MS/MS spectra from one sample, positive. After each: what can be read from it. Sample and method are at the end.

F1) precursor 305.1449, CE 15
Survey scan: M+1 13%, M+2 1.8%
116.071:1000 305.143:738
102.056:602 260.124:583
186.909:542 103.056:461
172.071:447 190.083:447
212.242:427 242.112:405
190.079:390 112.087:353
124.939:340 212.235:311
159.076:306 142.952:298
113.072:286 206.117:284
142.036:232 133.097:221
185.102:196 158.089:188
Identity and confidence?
Losses from the precursor: CH3NO to 260.124. Formula candidates: C11H21N4O6+ (score 0.73, explains 52%). The first would be C11H20N4O6 as [M+H]+. If C11H21N4O6+: fragment formulas: 260.124 C10H18N3O5+, 190.083 C6H12N3O4+, 172.071 C6H10N3O3+, 159.076 C6H11N2O3+, 142.036 C2H8NO6+, 133.097 C5H13N2O2+, 116.071 C5H10NO2+, 113.072 C5H9N2O+, 112.087 C5H10N3+, 102.056 C4H8NO2+. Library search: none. Eluted at 724 s.

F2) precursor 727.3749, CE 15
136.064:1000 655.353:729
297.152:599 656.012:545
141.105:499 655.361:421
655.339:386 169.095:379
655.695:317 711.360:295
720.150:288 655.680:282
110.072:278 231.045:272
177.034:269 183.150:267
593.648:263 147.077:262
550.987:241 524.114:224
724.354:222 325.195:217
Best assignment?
By mass alone: 147.077 C5H11N2O3+, 110.072 C5H8N3+. Often a marker: 110.072 (histidine immonium); isomers are possible. No formula scored well. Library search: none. The spectrum may be mixed. Eluted at 762 s.

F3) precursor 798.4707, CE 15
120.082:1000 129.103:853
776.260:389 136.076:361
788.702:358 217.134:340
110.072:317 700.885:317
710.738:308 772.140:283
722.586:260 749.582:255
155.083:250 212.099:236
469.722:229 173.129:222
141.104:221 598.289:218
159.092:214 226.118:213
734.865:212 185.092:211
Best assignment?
By mass alone: 159.092 C10H11N2+, 136.076 C8H10NO+, 129.103 C6H13N2O+, 120.082 C8H10N+, 110.072 C5H8N3+. Often a marker: 159.092 (tryptophan immonium), 136.076 (tyrosine immonium), 120.082 (phenylalanine immonium); isomers are possible. No formula scored well. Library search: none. The spectrum may be mixed. Eluted at 769 s.

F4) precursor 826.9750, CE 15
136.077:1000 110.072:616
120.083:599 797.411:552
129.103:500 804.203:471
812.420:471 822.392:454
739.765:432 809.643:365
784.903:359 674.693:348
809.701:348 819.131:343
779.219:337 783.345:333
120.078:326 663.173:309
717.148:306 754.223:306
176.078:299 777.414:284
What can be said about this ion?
By mass alone: 136.077 C8H10NO+, 129.103 C6H13N2O+. Often a marker: 136.077 (tyrosine immonium); isomers are possible. No formula scored well. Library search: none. The spectrum may be mixed. Eluted at 771 s.

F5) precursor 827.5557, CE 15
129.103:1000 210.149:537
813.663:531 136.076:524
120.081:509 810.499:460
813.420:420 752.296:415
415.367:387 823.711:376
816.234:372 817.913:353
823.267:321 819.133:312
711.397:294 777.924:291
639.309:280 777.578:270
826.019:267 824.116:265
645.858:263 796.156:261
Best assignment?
By mass alone: 129.103 C6H13N2O+, 120.081 C8H10N+. Often a marker: 120.081 (phenylalanine immonium); isomers are possible. No formula scored well. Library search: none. The spectrum may be mixed. Eluted at 774 s.

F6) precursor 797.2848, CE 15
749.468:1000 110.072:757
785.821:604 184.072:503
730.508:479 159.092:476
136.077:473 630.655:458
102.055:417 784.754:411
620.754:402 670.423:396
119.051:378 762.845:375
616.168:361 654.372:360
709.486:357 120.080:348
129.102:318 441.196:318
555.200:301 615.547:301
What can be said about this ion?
By mass alone: 159.092 C10H11N2+, 136.077 C8H10NO+, 120.080 C8H10N+, 110.072 C5H8N3+, 102.055 C4H8NO2+. Often a marker: 159.092 (tryptophan immonium), 136.077 (tyrosine immonium), 120.080 (phenylalanine immonium); isomers are possible. No formula scored well. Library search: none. The spectrum may be mixed. Eluted at 774 s.

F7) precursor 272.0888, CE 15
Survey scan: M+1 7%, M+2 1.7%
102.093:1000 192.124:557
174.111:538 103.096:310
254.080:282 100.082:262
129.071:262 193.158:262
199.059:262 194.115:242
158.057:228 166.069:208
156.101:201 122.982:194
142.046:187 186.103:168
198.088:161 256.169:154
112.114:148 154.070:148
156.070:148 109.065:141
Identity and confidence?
Losses from the precursor: H2O to 254.080, HPO3 to 192.124. By mass alone: 109.065 C7H9O+. No formula scored well. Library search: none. Eluted at 788 s.

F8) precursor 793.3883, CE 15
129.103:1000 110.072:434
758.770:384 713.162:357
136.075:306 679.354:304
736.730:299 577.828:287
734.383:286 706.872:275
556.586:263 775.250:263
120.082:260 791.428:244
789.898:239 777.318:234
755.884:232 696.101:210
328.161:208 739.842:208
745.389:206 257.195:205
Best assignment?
By mass alone: 129.103 C6H13N2O+. No formula scored well. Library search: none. The spectrum may be mixed. Eluted at 801 s.

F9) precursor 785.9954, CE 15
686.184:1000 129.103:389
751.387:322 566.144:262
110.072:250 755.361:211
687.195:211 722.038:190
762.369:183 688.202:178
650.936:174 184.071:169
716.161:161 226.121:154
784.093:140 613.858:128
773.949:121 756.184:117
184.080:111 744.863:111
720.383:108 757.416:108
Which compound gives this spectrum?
By mass alone: 129.103 C6H13N2O+, 110.072 C5H8N3+. Often a marker: 110.072 (histidine immonium); isomers are possible. No formula scored well. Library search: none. The spectrum may be mixed. Eluted at 804 s.

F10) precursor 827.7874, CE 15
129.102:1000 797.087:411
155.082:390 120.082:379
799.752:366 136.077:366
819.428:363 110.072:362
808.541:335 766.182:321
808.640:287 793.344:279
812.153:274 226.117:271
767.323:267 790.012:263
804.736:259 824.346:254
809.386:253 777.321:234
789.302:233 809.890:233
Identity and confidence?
By mass alone: 136.077 C8H10NO+, 120.082 C8H10N+. Often a marker: 136.077 (tyrosine immonium), 120.082 (phenylalanine immonium); isomers are possible. No formula scored well. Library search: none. The spectrum may be mixed. Eluted at 812 s.

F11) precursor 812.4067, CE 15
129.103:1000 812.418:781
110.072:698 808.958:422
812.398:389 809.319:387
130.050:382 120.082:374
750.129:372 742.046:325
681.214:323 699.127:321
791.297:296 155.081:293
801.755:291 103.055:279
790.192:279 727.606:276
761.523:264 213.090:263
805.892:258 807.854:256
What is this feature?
By mass alone: 130.050 C5H8NO3+, 129.103 C6H13N2O+, 120.082 C8H10N+, 103.055 C8H7+. Often a marker: 120.082 (phenylalanine immonium); isomers are possible. No formula scored well. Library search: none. The spectrum may be mixed. Eluted at 812 s.

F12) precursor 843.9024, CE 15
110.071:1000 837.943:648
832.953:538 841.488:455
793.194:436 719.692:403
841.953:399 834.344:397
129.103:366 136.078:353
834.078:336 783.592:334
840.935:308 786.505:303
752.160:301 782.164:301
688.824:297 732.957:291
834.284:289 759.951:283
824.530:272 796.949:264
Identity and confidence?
By mass alone: 129.103 C6H13N2O+, 110.071 C5H8N3+. Often a marker: 110.071 (histidine immonium); isomers are possible. No formula scored well. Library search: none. The spectrum may be mixed. Eluted at 816 s.

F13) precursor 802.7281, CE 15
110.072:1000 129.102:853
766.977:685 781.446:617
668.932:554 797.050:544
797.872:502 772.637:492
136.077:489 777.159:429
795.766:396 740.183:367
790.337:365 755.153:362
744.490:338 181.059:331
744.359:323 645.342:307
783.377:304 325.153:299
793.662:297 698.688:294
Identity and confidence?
By mass alone: 136.077 C8H10NO+. Often a marker: 136.077 (tyrosine immonium); isomers are possible. No formula scored well. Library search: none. The spectrum may be mixed. Eluted at 821 s.

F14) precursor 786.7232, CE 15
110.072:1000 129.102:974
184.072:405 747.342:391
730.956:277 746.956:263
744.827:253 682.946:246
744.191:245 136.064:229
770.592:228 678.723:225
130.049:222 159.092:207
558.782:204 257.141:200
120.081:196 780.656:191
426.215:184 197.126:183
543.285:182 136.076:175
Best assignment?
By mass alone: 159.092 C10H11N2+, 136.076 C8H10NO+, 120.081 C8H10N+. Often a marker: 159.092 (tryptophan immonium), 136.076 (tyrosine immonium), 120.081 (phenylalanine immonium); isomers are possible. No formula scored well. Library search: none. The spectrum may be mixed. Eluted at 822 s.

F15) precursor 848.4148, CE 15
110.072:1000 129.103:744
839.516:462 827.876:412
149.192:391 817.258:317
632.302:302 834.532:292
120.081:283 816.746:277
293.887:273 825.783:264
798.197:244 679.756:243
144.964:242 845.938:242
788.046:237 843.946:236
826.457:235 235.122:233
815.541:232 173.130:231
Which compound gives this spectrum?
By mass alone: 129.103 C6H13N2O+, 120.081 C8H10N+. Often a marker: 120.081 (phenylalanine immonium); isomers are possible. No formula scored well. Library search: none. The spectrum may be mixed. Eluted at 824 s.

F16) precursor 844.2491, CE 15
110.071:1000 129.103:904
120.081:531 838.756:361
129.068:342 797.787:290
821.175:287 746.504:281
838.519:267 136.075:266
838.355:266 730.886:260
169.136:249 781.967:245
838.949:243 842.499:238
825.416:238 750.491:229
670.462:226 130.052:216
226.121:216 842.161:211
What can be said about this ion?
By mass alone: 129.103 C6H13N2O+, 120.081 C8H10N+, 110.071 C5H8N3+. Often a marker: 120.081 (phenylalanine immonium), 110.071 (histidine immonium); isomers are possible. No formula scored well. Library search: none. The spectrum may be mixed. Eluted at 824 s.

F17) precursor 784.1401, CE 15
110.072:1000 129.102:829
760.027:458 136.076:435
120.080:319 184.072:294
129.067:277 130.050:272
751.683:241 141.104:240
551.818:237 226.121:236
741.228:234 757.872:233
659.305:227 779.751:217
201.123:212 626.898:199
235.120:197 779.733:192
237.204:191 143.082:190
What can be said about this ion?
By mass alone: 143.082 C6H11N2O2+, 130.050 C5H8NO3+, 110.072 C5H8N3+. Often a marker: 110.072 (histidine immonium); isomers are possible. No formula scored well. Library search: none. The spectrum may be mixed. Eluted at 825 s.

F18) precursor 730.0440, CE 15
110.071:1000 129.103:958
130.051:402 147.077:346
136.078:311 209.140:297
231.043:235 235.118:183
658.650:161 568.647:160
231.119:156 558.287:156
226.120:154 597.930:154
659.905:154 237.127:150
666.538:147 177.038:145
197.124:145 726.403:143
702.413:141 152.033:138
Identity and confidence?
By mass alone: 147.077 C5H11N2O3+, 130.051 C5H8NO3+, 129.103 C6H13N2O+, 110.071 C5H8N3+. Often a marker: 110.071 (histidine immonium); isomers are possible. No formula scored well. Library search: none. The spectrum may be mixed. Eluted at 839 s.

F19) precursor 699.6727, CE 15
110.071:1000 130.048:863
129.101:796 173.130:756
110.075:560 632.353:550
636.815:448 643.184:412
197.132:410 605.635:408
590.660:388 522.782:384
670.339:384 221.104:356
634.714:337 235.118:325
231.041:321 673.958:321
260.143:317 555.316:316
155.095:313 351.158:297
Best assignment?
By mass alone: 110.071 C5H8N3+. Often a marker: 110.071 (histidine immonium); isomers are possible. No formula scored well. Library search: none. The spectrum may be mixed. Eluted at 840 s.

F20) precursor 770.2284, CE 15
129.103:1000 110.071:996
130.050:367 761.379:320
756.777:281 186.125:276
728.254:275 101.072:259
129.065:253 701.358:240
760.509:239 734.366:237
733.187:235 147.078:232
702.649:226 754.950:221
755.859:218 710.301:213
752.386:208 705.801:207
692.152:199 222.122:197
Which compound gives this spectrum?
By mass alone: 130.050 C5H8NO3+, 129.103 C6H13N2O+, 110.071 C5H8N3+. Often a marker: 110.071 (histidine immonium); isomers are possible. No formula scored well. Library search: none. The spectrum may be mixed. Eluted at 842 s.

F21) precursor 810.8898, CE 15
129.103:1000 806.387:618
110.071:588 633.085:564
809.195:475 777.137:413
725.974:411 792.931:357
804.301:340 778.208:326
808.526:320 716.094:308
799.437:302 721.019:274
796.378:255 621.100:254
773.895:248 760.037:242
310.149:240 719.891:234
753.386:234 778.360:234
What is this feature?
By mass alone: 129.103 C6H13N2O+, 110.071 C5H8N3+. Often a marker: 110.071 (histidine immonium); isomers are possible. No formula scored well. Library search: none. The spectrum may be mixed. Eluted at 842 s.

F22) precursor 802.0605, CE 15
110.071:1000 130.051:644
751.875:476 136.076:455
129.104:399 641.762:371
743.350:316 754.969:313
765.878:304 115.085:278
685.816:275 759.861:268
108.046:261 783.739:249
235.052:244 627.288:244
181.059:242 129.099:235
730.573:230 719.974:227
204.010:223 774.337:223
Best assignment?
By mass alone: 130.051 C5H8NO3+. No formula scored well. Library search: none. The spectrum may be mixed. Eluted at 846 s.

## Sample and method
MS platform: Waters SYNAPT G2-S
